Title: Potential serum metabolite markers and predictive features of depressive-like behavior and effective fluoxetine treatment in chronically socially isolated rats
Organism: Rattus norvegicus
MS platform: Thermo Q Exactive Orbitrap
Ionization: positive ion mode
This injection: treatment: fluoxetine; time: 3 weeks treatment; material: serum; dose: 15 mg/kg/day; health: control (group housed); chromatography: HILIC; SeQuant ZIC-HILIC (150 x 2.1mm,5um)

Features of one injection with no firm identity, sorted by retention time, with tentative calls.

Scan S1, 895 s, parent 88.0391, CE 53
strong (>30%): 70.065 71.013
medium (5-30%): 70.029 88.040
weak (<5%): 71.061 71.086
Composition C3H6NO2+; not identified further. This scan alone may not settle the call. The spectrum may be mixed.
Peak formulas, by exact mass: 70.029 C3H4NO+ | 71.013 C3H3O2+ | 88.040 precursor

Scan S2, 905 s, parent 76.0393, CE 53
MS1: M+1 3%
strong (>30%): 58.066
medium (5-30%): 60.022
Tentative composition C2H6NO2+. This scan alone may not settle the call. Some main peaks are unassigned, so the spectrum may be mixed.

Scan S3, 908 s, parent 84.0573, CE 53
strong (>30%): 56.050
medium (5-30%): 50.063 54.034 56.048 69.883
Unknown. The spectrum may be mixed.

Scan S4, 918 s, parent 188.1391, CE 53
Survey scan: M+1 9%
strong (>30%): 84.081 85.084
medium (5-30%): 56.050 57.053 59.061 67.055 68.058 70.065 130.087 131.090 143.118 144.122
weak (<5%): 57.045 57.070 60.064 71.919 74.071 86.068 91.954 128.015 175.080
Composition C8H18N3O2+; not identified further. Some main peaks are unassigned, so the spectrum may be mixed.

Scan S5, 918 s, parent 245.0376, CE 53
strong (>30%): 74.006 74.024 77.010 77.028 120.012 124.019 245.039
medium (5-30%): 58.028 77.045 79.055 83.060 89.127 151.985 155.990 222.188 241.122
Not annotated.

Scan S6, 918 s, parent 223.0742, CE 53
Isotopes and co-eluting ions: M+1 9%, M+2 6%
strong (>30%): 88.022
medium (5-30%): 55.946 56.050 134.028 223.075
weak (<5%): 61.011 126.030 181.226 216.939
Likely Cystathionine, NC(CCSCC(N)C(=O)O)C(=O)O (C7H14N2O4S, [M+H]+).
Peak formulas, by exact mass: 56.050 C3H6N+ | 88.022 C3H6NS+ | 134.028 C4H8NO2S+ | 223.075 precursor
Ranked candidates for C7H14N2O4S [M+H]+: Cystathionine, NC(CCSCC(N)C(=O)O)C(=O)O: 0.88 | none of these: 0.12

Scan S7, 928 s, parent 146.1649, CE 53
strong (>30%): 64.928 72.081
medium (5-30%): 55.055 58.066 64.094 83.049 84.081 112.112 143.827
[M+H]+ of C7H19N3; probably spermidine, NCCCCNCCCN or a near isomer. Likely class: Organonitrogen compounds. The spectrum may be mixed.
Peak formulas, by exact mass: 55.055 C4H7+ | 58.066 C3H8N+ | 72.081 C4H10N+
Ranked candidates for C7H19N3 [M+H]+: spermidine, NCCCCNCCCN: 0.43 | none of these: 0.57

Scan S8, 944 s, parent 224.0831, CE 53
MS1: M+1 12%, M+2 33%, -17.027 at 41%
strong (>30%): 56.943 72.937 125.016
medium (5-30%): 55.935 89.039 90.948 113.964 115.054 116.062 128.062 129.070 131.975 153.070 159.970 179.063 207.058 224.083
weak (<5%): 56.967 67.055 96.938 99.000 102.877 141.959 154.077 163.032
Composition C12H15ClNO+; not identified further. Some main peaks are unassigned, so the spectrum may be mixed.

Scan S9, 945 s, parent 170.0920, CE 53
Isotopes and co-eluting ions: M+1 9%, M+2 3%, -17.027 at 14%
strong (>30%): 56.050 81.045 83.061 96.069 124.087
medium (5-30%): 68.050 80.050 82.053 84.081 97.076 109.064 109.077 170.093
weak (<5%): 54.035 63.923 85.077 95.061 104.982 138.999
Likely 1-Methyl-L-histidine, Cn1cnc(CC(N)C(=O)O)c1 (C7H11N3O2, [M+H]+). Likely class: Carboxylic acids and derivatives.
Peak formulas, by exact mass: 54.035 C3H4N+ | 56.050 C3H6N+ | 68.050 C4H6N+ | 80.050 C5H6N+ | 81.045 C4H5N2+ from *c1cn(C)cn1 | 83.061 C4H7N2+ from *c1cn(C)cn1 | 84.081 C5H10N+ | 97.076 C5H9N2+ from *Cc1cn(C)cn1 | 109.077 C6H9N2+ | 124.087 C6H10N3+ | 170.093 precursor
Ranked candidates for C7H11N3O2 [M+H]+: 1-Methyl-L-histidine, Cn1cnc(CC(N)C(=O)O)c1: 0.87 | none of these: 0.13

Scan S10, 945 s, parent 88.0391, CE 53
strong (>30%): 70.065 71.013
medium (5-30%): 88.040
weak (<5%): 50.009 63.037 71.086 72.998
Composition C3H6NO2+; not identified further. The spectrum may be mixed.

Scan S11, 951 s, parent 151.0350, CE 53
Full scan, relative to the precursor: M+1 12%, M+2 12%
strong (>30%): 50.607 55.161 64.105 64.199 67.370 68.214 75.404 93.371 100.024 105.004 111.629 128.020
Probably not a sample metabolite as such: magnesium adduct ion, MgC5H7N2O2+.

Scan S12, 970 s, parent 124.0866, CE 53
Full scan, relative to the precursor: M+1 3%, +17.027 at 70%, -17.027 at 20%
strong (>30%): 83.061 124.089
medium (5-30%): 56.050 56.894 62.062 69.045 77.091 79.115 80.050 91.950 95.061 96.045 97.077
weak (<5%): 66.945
Losses from the precursor: HCN to 97.077.

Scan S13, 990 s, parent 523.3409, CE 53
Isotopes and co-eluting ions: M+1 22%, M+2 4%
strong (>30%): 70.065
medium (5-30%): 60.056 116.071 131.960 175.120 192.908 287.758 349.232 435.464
Unassigned.

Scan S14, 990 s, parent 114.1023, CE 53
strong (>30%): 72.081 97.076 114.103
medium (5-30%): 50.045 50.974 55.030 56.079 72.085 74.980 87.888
Composition C5H12N3+; not identified further. This scan alone may not settle the call. The spectrum may be mixed.
Peak formulas, by exact mass: 55.030 C2H3N2+ | 72.081 C4H10N+ | 97.076 C5H9N2+ | 114.103 precursor
Ranked candidates for C5H11N3 [M+H]+: pyrrolidine-1-carboximidamide, N=C(N)N1CCCC1: 0.22 | 1,4-dimethyl-4,5-dihydroimidazol-2-amine, CC1CN(C)C(N)=N1: 0.05 | 1-methyl-1-[(Z)-prop-1-enyl]guanidine, CC=CN(C)C(=N)N: 0.03 | none of these: 0.70

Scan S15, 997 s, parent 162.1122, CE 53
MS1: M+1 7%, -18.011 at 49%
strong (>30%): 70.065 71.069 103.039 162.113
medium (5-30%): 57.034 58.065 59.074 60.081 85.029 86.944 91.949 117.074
Composition C7H16NO3+; not identified further.
Peak formulas, by exact mass: 57.034 C3H5O+ | 58.065 C3H8N+ | 60.081 C3H10N+ | 70.065 C4H8N+ | 85.029 C4H5O2+ | 103.039 C4H7O3+ | 162.113 precursor
